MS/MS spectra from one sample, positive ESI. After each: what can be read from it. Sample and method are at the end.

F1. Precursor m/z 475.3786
s (> 33 %)	149.023 [C8H5O3+]
m (8–33 %)	155.010	136.999
w (≤ 8 %)	167.033 [C8H7O4+]	339.286	193.025	95.085	211.036	395.303	98.984	109.101
Result: Best ion formula, uncertain: C30H51O4+. Likely class: Benzene and substituted derivatives. Retention 49.5 min.
Candidates for C30H50O4 [M+H]+, with the chance of each: 2-docosoxycarbonylbenzoic acid, CCCCCCCCCCCCCCCCCCCCCCOC(=O)c1ccccc1C(=O)O, p=14% | Diundecyl phthalate, CCCCCCCCCCCOC(=O)c1ccccc1C(=O)OCCCCCCCCCCC, p=12% | bis(9-methyldecyl) benzene-1,2-dicarboxylate, CC(C)CCCCCCCCOC(=O)c1ccccc1C(=O)OCCCCCCCCC(C)C, p=5% | bis(2-ethylnonyl) benzene-1,2-dicarboxylate, CCCCCCCC(CC)COC(=O)c1ccccc1C(=O)OCC(CC)CCCCCCC, p=3% | 2-(20-methylhenicosoxycarbonyl)benzoic acid, CC(C)CCCCCCCCCCCCCCCCCCCOC(=O)c1ccccc1C(=O)O, p=3% | none of these, p=63%

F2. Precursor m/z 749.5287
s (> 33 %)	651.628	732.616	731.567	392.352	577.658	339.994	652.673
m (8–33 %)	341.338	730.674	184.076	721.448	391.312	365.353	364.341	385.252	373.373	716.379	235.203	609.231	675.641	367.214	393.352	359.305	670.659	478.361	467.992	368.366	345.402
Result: Best ion formula, uncertain: C40H78O10P+. This scan alone may not settle the call. Some main peaks are unassigned, so the spectrum may be mixed. Retention 49.6 min.

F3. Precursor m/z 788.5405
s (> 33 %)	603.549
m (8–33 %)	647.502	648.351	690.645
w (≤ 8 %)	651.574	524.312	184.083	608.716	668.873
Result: Probably PS 36:2, C42H78NO10P, as [M+H]+. Retention 50.3 min.

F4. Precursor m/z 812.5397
s (> 33 %)	714.540 [C40H77NO7P+ (C4H2O3 lost)]
m (8–33 %)	627.722	757.719	544.412 [C30H59NO5P+]	795.733	384.005	753.413
w (≤ 8 %)	208.046
Result: Best ion formula, uncertain: C44H79NO10P+. Retention 50.5 min.

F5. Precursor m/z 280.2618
s (> 33 %)	245.226 [C18H29+ (H2O + NH3 lost)]	263.236 [C18H31O+ (NH3 lost)]	95.085 [C7H11+ (C11H23NO lost)]	109.101 [C8H13+ (C10H21NO lost)]	280.263 [precursor]	123.116 [C9H15+ (C9H19NO lost)]	97.101 [C7H13+ (C11H21NO lost)]
m (8–33 %)	133.101 [C10H13+ (C8H21NO lost)]	147.116 [C11H15+ (C7H19NO lost)]	121.101 [C9H13+ (C9H21NO lost)]	149.132 [C11H17+ (C7H17NO lost)]	135.116 [C10H15+ (C8H19NO lost)]	161.132	114.091 [C6H12NO+ (C12H22 lost)]	163.148 [C12H19+ (C6H15NO lost)]	137.132 [C10H17+ (C8H17NO lost)]	175.148	128.107 [C7H14NO+ (C11H20 lost)]	119.085 [C9H11+ (C9H23NO lost)]	107.085 [C8H11+ (C10H23NO lost)]	165.163 [C12H21+ (C6H13NO lost)]	151.148 [C11H19+ (C7H15NO lost)]	100.075 [C5H10NO+ (C13H24 lost)]	93.070 [C7H9+ (C11H25NO lost)]	189.163	179.179 [C13H23+ (C5H11NO lost)]	142.122 [C8H16NO+ (C10H18 lost)]	111.117 [C8H15+ (C10H19NO lost)]
Result: Likely formula C18H33NO ([M+H]+, ion C18H34NO+). Retention 50.6 min.

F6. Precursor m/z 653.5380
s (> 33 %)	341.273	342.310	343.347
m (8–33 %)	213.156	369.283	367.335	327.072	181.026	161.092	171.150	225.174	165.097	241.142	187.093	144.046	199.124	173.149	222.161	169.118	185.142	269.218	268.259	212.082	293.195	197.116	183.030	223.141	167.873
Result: Best ion formula, uncertain: C43H71O4+. What was isolated is the M+2 isotope of that ion. Retention 51.1 min.

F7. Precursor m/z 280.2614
s (> 33 %)	280.263 [precursor]	263.236 [C18H31O+ (NH3 lost)]	245.226 [C18H29+ (H2O + NH3 lost)]
m (8–33 %)	95.085 [C7H11+ (C11H23NO lost)]	109.101 [C8H13+ (C10H21NO lost)]	123.116 [C9H15+ (C9H19NO lost)]	149.132 [C11H17+ (C7H17NO lost)]	114.091 [C6H12NO+ (C12H22 lost)]	135.116 [C10H15+ (C8H19NO lost)]	97.101 [C7H13+ (C11H21NO lost)]	161.132	128.107 [C7H14NO+ (C11H20 lost)]	163.148 [C12H19+ (C6H15NO lost)]	147.116 [C11H15+ (C7H19NO lost)]	165.163 [C12H21+ (C6H13NO lost)]	121.101 [C9H13+ (C9H21NO lost)]	175.148	151.148 [C11H19+ (C7H15NO lost)]	179.179 [C13H23+ (C5H11NO lost)]	133.101 [C10H13+ (C8H21NO lost)]	142.122 [C8H16NO+ (C10H18 lost)]	137.132 [C10H17+ (C8H17NO lost)]
w (≤ 8 %)	156.138 [C9H18NO+ (C9H16 lost)]	184.169 [C11H22NO+ (C7H12 lost)]	189.163	100.075 [C5H10NO+ (C13H24 lost)]	170.153 [C10H20NO+ (C8H14 lost)]	119.085 [C9H11+ (C9H23NO lost)]
Result: Probably FA 18:2 amide, C18H33NO, as [M+H]+. Retention 52.7 min.

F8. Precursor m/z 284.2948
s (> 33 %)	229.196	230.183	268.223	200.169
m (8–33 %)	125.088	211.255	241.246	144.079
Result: Best ion formula, uncertain: C18H38NO+. This scan alone may not settle the call. Some main peaks are unassigned, so the spectrum may be mixed. Retention 55.8 min.

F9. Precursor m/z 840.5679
s (> 33 %)	184.073 [C5H15NO4P+]	120.966	95.085 [C7H11+]	164.008	341.304 [C21H41O3+]
m (8–33 %)	699.531 [C40H76O7P+ (C6H7NO3 lost)]	119.085 [C9H11+]	91.054 [C7H7+]	109.101 [C8H13+]	105.070 [C8H9+]	133.100 [C10H13+]	117.070 [C9H9+]	655.563 [C43H75O4+ (C3H8NO6P lost)]	93.070 [C7H9+]	121.101 [C9H13+]	185.076	131.086 [C10H11+]	186.078	97.101 [C7H13+]	123.116 [C9H15+]	124.999 [C2H6O4P+]	161.132 [C12H17+]	145.102	144.065 [C6H10NO3+]	315.268 [C22H35O+]	203.178 [C15H23+]	389.312
w (≤ 8 %)	140.882
Result: Likely formula C46H82NO10P ([M+H]+, ion C46H83NO10P+). Retention 55.9 min.

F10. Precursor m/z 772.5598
s (> 33 %)	184.072 [C5H15NO4P+]
m (8–33 %)	631.552	343.308
w (≤ 8 %)	164.007	185.077	95.085 [C7H11+]	341.300	342.306	336.324 [C22H42NO+]	729.469	250.254	527.720	180.086	255.816	227.945	674.559	225.267	150.090	641.399	438.262	467.437	97.101	99.068	108.089
Result: Best ion formula, uncertain: C46H79NO6P+. Retention 56.3 min.

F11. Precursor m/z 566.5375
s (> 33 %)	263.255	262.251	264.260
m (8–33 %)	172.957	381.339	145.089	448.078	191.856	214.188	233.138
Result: Best ion formula, uncertain: C36H70NO3+. What was isolated is the M+2 isotope of that ion. Retention 56.3 min.

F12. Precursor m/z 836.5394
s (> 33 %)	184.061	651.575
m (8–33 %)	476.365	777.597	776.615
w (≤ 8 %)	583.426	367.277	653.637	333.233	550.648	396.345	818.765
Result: Best ion formula, uncertain: C46H79NO10P+. This scan alone may not settle the call. Retention 56.4 min.

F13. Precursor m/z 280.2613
s (> 33 %)	280.263 [precursor]	263.236 [C18H31O+ (NH3 lost)]	245.226 [C18H29+ (H2O + NH3 lost)]
m (8–33 %)	95.085 [C7H11+ (C11H23NO lost)]	109.101 [C8H13+ (C10H21NO lost)]	123.116 [C9H15+ (C9H19NO lost)]	165.163 [C12H21+ (C6H13NO lost)]	149.132 [C11H17+ (C7H17NO lost)]	121.101 [C9H13+ (C9H21NO lost)]	161.132	128.107 [C7H14NO+ (C11H20 lost)]	135.116 [C10H15+ (C8H19NO lost)]
w (≤ 8 %)	114.091 [C6H12NO+ (C12H22 lost)]	151.148 [C11H19+ (C7H15NO lost)]	147.116 [C11H15+ (C7H19NO lost)]	179.179 [C13H23+ (C5H11NO lost)]	163.148 [C12H19+ (C6H15NO lost)]	175.148	133.101 [C10H13+ (C8H21NO lost)]	137.132 [C10H17+ (C8H17NO lost)]	97.101 [C7H13+ (C11H21NO lost)]	142.122 [C8H16NO+ (C10H18 lost)]	189.163	156.138 [C9H18NO+ (C9H16 lost)]	100.075 [C5H10NO+ (C13H24 lost)]	184.169 [C11H22NO+ (C7H12 lost)]	221.226 [C16H29+ (C2H5NO lost)]	170.153 [C10H20NO+ (C8H14 lost)]
Result: Probably FA 18:2 amide, C18H33NO, as [M+H]+. Retention 56.6 min.

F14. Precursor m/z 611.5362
s (> 33 %)	279.211 [C21H27+]	593.534
m (8–33 %)	356.025	315.268 [C22H35O+]	313.270
w (≤ 8 %)	355.094	277.241	555.437	229.147	295.293	425.249	575.533	297.156	565.504	331.374	205.177	383.251	594.483	399.392	267.160	149.133	537.558	249.113	373.105	169.094	211.245	187.148	159.118
Result: Best ion formula, uncertain: C41H71O3+. Retention 56.9 min.

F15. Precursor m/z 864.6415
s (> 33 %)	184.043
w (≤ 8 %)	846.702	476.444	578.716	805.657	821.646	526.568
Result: Ion formula C50H91NO8P+; adduct and structure open. This scan alone may not settle the call. Retention 58.0 min.

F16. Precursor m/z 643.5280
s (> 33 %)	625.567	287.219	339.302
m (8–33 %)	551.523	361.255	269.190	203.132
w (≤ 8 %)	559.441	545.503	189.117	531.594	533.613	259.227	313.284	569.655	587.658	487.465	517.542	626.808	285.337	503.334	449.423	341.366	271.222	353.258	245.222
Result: Ion formula C41H71O5+; adduct and structure open. This scan alone may not settle the call. Retention 59.0 min.

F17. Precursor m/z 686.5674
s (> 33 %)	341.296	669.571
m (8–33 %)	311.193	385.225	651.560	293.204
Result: Best ion formula, uncertain: C43H76NO5+. This scan alone may not settle the call. Some main peaks are unassigned, so the spectrum may be mixed. Retention 60.8 min.

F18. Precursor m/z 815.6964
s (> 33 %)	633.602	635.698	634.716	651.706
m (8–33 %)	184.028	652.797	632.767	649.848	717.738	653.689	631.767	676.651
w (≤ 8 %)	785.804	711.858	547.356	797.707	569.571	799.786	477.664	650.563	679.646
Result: Best ion formula, uncertain: C47H96N2O6P+. Retention 63.0 min.

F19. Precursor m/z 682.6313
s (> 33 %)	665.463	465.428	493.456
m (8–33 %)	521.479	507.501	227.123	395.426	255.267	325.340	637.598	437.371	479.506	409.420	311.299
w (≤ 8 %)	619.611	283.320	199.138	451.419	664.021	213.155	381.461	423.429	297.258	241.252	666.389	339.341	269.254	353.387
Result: Best ion formula, uncertain: C42H84NO5+. Some main peaks are unassigned, so the spectrum may be mixed. Retention 63.7 min.

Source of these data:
Organism or sample type: Mus musculus
Instrument: LTQ Orbitrap Velos
Strain: C57BL/6J
Method: LC-MS/MS lipidomics, positive mode, C18 150 mm
Extract: MPLEx chloroform/methanol, lipid phase
Time: 4 days
Treatment: wild-type West Nile virus
Material: brain cortex
Dataset: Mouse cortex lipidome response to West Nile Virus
